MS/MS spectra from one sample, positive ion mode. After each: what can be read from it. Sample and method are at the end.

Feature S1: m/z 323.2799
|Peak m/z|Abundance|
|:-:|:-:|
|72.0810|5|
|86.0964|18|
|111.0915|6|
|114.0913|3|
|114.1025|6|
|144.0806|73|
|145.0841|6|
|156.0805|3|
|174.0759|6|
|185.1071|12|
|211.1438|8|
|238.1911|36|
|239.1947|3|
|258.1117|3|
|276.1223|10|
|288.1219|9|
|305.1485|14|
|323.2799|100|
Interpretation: Low-mass fragments fit 114.1025 C5H12N3+, 111.0915 C6H11N2+, 86.0964 C5H12N+, 72.0810 C4H10N+. Candidate ion formulas, none certain: C18H35N4O+ (score 0.20, explains 56%). Eluted at 1.7 min.

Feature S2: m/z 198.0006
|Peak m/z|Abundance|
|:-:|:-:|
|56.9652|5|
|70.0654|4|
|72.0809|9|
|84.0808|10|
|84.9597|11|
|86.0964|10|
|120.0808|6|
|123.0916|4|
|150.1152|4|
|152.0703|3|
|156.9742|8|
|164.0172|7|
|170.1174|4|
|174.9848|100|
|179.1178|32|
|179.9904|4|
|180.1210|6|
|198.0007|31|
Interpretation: No annotation. Eluted at 1.7 min.

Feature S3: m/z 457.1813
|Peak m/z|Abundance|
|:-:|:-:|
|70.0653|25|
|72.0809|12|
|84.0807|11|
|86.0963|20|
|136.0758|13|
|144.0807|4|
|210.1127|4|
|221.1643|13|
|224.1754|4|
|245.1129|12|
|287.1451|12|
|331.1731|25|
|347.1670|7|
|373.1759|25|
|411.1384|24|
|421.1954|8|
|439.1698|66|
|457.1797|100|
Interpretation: Low-mass fragments fit 144.0807 C10H10N+, 136.0758 C8H10NO+, 86.0963 C5H12N+, 84.0807 C5H10N+, 72.0809 C4H10N+, 70.0653 C4H8N+. Eluted at 1.8 min.

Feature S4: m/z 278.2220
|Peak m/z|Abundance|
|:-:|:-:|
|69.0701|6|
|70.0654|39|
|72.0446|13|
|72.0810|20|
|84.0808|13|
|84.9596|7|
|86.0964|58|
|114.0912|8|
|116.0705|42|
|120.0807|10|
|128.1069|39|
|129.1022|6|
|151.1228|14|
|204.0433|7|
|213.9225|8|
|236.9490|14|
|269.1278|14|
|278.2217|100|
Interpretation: Low-mass fragments fit 151.1228 C9H15N2+, 129.1022 C6H13N2O+, 128.1069 C7H14NO+, 120.0807 C8H10N+, 114.0912 C6H12NO+, 86.0964 C5H12N+, 84.0808 C5H10N+, 72.0810 C4H10N+, 72.0446 C3H6NO+, 70.0654 C4H8N+, 69.0701 C5H9+. Eluted at 1.8 min.

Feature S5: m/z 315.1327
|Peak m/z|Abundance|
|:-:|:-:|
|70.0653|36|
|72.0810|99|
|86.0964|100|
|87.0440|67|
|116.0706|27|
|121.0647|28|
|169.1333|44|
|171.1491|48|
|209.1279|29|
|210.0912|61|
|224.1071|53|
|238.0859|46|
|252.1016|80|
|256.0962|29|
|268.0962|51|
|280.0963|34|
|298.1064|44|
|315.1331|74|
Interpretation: Reads as metal adduct ion. Confidence 0.50. Eluted at 1.8 min.

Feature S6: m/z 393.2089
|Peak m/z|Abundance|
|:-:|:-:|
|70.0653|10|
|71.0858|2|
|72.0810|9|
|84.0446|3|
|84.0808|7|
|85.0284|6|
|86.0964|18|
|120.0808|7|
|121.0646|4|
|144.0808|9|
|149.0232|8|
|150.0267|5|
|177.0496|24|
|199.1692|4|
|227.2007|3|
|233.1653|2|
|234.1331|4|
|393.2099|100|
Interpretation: Low-mass fragments fit 144.0808 C10H10N+, 121.0646 C8H9O+, 120.0808 C8H10N+, 86.0964 C5H12N+, 85.0284 C4H5O2+, 84.0808 C5H10N+, 84.0446 C4H6NO+, 72.0810 C4H10N+, 71.0858 C5H11+, 70.0653 C4H8N+. Eluted at 1.7 min.

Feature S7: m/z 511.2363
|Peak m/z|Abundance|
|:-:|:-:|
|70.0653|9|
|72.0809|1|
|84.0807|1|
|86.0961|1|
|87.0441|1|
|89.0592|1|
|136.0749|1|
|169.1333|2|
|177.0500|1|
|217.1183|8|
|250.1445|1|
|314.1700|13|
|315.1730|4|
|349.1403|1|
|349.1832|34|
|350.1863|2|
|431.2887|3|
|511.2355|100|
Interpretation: Losses from the precursor: C6H10O5 to 349.1832. Low-mass fragments fit 169.1333 C9H17N2O+, 70.0653 C4H8N+. Eluted at 1.7 min.

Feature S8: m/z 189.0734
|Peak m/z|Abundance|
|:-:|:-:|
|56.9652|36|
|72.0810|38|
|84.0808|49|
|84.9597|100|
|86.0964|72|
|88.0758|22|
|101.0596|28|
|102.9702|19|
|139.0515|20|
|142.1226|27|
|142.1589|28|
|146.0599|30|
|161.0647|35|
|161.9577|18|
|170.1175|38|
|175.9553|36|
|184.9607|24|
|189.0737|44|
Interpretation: Low-mass fragments fit 84.0808 C5H10N+. Eluted at 1.8 min.

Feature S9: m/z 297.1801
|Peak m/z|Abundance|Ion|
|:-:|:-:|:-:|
|55.0547|2|C4H7+|
|72.0810|2|C4H10N+|
|84.0807|1|C5H10N+|
|86.0964|9|C5H12N+|
|87.0440|3|C4H7O2+|
|97.0759|3|C5H9N2+|
|101.0596|3|C5H9O2+|
|111.0916|8|C6H11N2+|
|150.0774|1||
|161.1072|4|C10H13N2+|
|197.1282|9|C10H17N2O2+|
|211.1439|17|C11H19N2O2+ (loss of C4H6O2)|
|212.1472|3||
|225.1593|1|C12H21N2O2+ (loss of C3H4O2)|
|225.1787|1||
|260.1752|3||
|278.1859|2||
|297.1800|100|C15H25N2O4+ precursor|
Interpretation: Best ion formula, uncertain: C15H25N2O4+. Confidence 0.57. Eluted at 1.7 min.

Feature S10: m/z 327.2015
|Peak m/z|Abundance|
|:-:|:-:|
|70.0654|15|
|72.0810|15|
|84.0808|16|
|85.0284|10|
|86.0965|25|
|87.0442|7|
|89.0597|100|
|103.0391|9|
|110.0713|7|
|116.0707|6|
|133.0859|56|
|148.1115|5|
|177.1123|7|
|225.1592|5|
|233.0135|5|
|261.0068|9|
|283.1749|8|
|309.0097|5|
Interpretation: Low-mass fragments fit 116.0707 C5H10NO2+, 110.0713 C5H8N3+, 103.0391 C4H7O3+, 89.0597 C4H9O2+, 87.0442 C4H7O2+, 86.0965 C5H12N+, 85.0284 C4H5O2+, 84.0808 C5H10N+, 72.0810 C4H10N+, 70.0654 C4H8N+. Eluted at 1.7 min.

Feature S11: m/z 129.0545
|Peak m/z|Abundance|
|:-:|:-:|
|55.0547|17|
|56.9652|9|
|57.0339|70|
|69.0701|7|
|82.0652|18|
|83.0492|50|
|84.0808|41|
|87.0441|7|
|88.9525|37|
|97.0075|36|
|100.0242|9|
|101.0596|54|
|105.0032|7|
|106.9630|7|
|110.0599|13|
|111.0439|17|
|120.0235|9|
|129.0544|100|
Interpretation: Losses from the precursor: H2O to 111.0439, CO to 101.0596, CH2O2 to 83.0492, C2H2O3 to 55.0547. Low-mass fragments fit 111.0439 C6H7O2+, 101.0596 C5H9O2+, 87.0441 C4H7O2+, 83.0492 C5H7O+, 69.0701 C5H9+, 57.0339 C3H5O+, 55.0547 C4H7+. Eluted at 1.7 min.

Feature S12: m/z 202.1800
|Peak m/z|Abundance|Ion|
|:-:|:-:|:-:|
|56.9652|9||
|57.0703|13|C4H9+|
|62.0604|84|C2H8NO+|
|70.0653|11|C4H8N+|
|72.0810|42|C4H10N+|
|81.0698|12|C6H9+|
|84.0808|23|C5H10N+|
|84.9597|22||
|86.0964|59|C5H12N+|
|102.0912|14|C5H12NO+|
|114.0913|10|C6H12NO+ (loss of C5H12O)|
|123.1167|21|C9H15+ (loss of C2H9NO2)|
|129.1021|10||
|156.1382|20|C9H18NO+ (loss of C2H6O)|
|156.1745|13|C10H22N+ (loss of CH2O2)|
|184.1331|100||
|184.9690|12||
|202.1799|47|C11H24NO2+ precursor|
Interpretation: Likely formula C11H23NO2 ([M+H]+, ion C11H24NO2+). Confidence 0.81. Eluted at 1.8 min.
Possible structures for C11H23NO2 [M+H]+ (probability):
  4-Hydroxy-1-(2-hydroxyethyl)-2,2,6,6-tetramethylpiperidine, CC1(C)CC(O)CC(C)(C)N1CCO: 0.16
  N-(2-hydroxyethyl)nonanamide, CCCCCCCCC(=O)NCCO: 0.07
  something else: 0.77

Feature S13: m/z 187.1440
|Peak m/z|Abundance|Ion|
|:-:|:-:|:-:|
|56.9652|10||
|70.0654|13|C4H8N+|
|72.0810|35|C4H10N+|
|84.0444|18|C4H6NO+|
|84.0808|30|C5H10N+|
|84.9597|37||
|86.0964|100|C5H12N+|
|126.0548|29||
|128.1068|55|C7H14NO+ (piece *CCCCCNC(C)=O)|
|140.1068|14|C8H14NO+ (loss of CH5NO)|
|142.1226|10|C8H16NO+ (loss of CH3NO)|
|145.1334|54|C7H17N2O+ (loss of C2H2O)|
|146.0599|23||
|147.1127|11|C6H15N2O2+ (loss of C3H4)|
|164.0171|20||
|170.1175|12|C9H16NO2+ (loss of NH3)|
|170.1539|50||
|187.1427|14|C9H19N2O2+ precursor|
Interpretation: Likely N-(5-acetamidopentyl)acetamide, CC(=O)NCCCCCNC(C)=O (C9H18N2O2, [M+H]+). Confidence 0.72. Eluted at 1.7 min.
Possible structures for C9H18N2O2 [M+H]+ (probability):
  N-(5-acetamidopentyl)acetamide, CC(=O)NCCCCCNC(C)=O: 0.72
  something else: 0.28

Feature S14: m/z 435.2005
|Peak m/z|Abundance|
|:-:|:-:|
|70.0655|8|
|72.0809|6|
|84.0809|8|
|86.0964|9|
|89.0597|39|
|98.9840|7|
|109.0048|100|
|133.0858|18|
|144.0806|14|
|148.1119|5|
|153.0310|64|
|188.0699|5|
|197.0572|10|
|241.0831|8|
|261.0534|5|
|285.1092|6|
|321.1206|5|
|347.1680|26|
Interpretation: Low-mass fragments fit 144.0806 C10H10N+, 89.0597 C4H9O2+, 86.0964 C5H12N+, 84.0809 C5H10N+, 72.0809 C4H10N+, 70.0655 C4H8N+. Eluted at 1.7 min.

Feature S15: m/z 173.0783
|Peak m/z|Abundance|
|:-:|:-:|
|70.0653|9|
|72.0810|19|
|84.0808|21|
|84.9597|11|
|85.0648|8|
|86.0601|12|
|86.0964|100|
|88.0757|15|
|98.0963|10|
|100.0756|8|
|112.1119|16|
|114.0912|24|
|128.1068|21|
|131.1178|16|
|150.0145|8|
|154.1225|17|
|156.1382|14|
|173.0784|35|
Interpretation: Low-mass fragments fit 100.0756 C5H10NO+, 70.0653 C4H8N+. Eluted at 1.8 min.

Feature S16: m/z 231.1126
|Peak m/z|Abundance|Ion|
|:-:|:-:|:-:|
|72.0810|26|C4H10N+|
|84.0808|26|C5H10N+|
|84.9597|19||
|86.0965|39||
|102.0913|10||
|129.1021|12||
|130.0651|17|C9H8N+ indolylmethyl (quinolinium)|
|144.0806|7|C10H10N+ (loss of C3H5NO2)|
|146.0600|11|C9H8NO+ (loss of C4H7NO)|
|154.0651|8|C11H8N+ (loss of C2H7NO2)|
|158.0964|100|C11H12N+ (loss of C2H3NO2)|
|168.0808|18|C12H10N+ (loss of CH5NO2)|
|188.0707|27|C11H10NO2+ (loss of C2H5N)|
|192.9107|11||
|203.0225|21||
|208.9551|14||
|214.0862|24|C13H12NO2+ (loss of NH3)|
|231.1134|14|C13H15N2O2+ precursor|
Interpretation: Likely Tetrahydroharman-3-carboxylic acid, CC1NC(C(=O)O)Cc2c1[nH]c1ccccc21 (C13H14N2O2, [M+H]+). Likely class: Harmala alkaloids. Confidence 0.87. Eluted at 1.8 min.
Possible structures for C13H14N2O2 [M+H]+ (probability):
  Tetrahydroharman-3-carboxylic acid, CC1NC(C(=O)O)Cc2c1[nH]c1ccccc21: 0.87
  something else: 0.13

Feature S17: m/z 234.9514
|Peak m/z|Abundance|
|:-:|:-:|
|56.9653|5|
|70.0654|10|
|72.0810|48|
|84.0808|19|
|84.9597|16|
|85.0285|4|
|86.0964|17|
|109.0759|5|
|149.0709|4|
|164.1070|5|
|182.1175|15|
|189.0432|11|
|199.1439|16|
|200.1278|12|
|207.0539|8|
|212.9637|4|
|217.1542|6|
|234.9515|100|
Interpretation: Unassigned. Eluted at 1.8 min.

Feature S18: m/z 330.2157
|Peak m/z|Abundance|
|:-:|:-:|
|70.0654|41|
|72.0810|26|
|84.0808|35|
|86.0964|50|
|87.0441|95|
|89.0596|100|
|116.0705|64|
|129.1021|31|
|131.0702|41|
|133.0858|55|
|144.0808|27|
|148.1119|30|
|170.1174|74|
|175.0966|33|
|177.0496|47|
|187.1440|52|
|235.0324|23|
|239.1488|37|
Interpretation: Low-mass fragments fit 170.1174 C9H16NO2+, 148.1119 C10H14N+, 129.1021 C6H13N2O+, 116.0705 C5H10NO2+, 89.0596 C4H9O2+, 87.0441 C4H7O2+, 86.0964 C5H12N+, 84.0808 C5H10N+, 72.0810 C4H10N+, 70.0654 C4H8N+. Eluted at 1.7 min.

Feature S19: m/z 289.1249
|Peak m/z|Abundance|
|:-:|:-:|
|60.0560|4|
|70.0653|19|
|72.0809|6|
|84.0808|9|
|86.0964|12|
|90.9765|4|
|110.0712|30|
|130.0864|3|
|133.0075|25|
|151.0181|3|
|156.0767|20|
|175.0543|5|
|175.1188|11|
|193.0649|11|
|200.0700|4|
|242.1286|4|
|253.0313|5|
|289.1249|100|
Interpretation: Low-mass fragments fit 156.0767 C6H10N3O2+, 86.0964 C5H12N+, 84.0808 C5H10N+, 72.0809 C4H10N+, 70.0653 C4H8N+. Eluted at 1.7 min.

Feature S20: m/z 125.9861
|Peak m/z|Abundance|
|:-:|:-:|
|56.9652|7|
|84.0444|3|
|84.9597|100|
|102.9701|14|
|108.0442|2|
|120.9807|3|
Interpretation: Likely calcium adduct ion: CaC3H4NO2+. Confidence 0.65. Eluted at 1.8 min.

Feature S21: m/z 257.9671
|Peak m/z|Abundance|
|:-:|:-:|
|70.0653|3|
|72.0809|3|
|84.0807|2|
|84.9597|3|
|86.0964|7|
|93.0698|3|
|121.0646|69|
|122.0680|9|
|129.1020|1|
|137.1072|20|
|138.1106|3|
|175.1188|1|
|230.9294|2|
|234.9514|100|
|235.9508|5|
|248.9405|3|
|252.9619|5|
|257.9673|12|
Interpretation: No annotation. Eluted at 1.8 min.

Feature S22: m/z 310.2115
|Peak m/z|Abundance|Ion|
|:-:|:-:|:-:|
|72.0445|2|C3H6NO+|
|72.0810|6|C4H10N+|
|84.0808|1|C5H10N+|
|86.0964|8|C5H12N+|
|97.0759|8|C5H9N2+|
|111.0915|1|C6H11N2+|
|114.0912|10|C6H12NO+|
|114.1025|3|C5H12N3+|
|128.1067|3|C7H14NO+|
|183.1127|3|C9H15N2O2+|
|197.1282|17|C10H17N2O2+|
|210.1600|1|C11H20N3O+|
|224.1756|11|C12H22N3O+ (loss of C4H6O2)|
|225.1788|2||
|238.1911|6|C13H24N3O+ (loss of C3H4O2)|
|239.1947|2||
|286.9315|2||
|310.2117|100|C16H28N3O3+ precursor|
Interpretation: Best ion formula, uncertain: C16H28N3O3+. This scan alone may not settle the call. Confidence 0.67. Eluted at 1.8 min.

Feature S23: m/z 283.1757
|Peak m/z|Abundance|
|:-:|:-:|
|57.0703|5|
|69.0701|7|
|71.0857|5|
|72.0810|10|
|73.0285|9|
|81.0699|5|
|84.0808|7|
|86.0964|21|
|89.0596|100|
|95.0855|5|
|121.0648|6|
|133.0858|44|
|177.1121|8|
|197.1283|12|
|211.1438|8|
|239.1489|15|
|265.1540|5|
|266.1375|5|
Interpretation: Low-mass fragments fit 89.0596 C4H9O2+, 86.0964 C5H12N+, 84.0808 C5H10N+, 73.0285 C3H5O2+, 72.0810 C4H10N+, 69.0701 C5H9+, 57.0703 C4H9+. Candidate ion formulas, none certain: C13H23N4O3+ (score 0.49, explains 87%). Eluted at 1.8 min.

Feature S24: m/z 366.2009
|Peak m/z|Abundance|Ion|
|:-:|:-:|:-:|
|70.0654|14|C4H8N+|
|72.0810|37|C4H10N+|
|84.0808|14|C5H10N+|
|86.0965|26|C5H12N+|
|90.9766|7||
|102.0549|6|C4H8NO2+|
|120.0807|100|C8H10N+|
|121.0645|8|C8H9O+|
|129.1020|9|C6H13N2O+|
|156.1384|8|C9H18NO+|
|166.0863|7|C9H12NO2+|
|173.0923|6|C7H13N2O3+|
|219.1494|53|C13H19N2O+|
|233.1648|7|C14H21N2O+|
|247.1444|13|C14H19N2O2+|
|259.1440|9|C15H19N2O2+|
|347.1678|25||
|348.1722|9||
Interpretation: [M+H]+ of C18H27N3O5; a weak lead is Thr-Phe-Val, CC(C)C(NC(=O)C(Cc1ccccc1)NC(=O)C(N)C(C)O)C(=O)O or something close to it. Confidence 0.51. Eluted at 1.8 min.

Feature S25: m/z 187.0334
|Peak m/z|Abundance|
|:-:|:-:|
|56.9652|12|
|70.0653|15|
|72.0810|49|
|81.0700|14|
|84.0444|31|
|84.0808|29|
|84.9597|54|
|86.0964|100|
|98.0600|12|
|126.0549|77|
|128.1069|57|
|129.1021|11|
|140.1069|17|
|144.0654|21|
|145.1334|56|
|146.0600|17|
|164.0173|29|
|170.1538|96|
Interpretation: Low-mass fragments fit 84.0444 C4H6NO+. Eluted at 1.7 min.

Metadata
Sample origin: Homo sapiens
MS platform: Q Exactive
Study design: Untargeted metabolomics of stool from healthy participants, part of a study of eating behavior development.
This injection: method: C18 RP-UHPLC, Q Exactive, positive mode; clinical group: healthy; extract: ethanol-water (9:1); material: stool
Study: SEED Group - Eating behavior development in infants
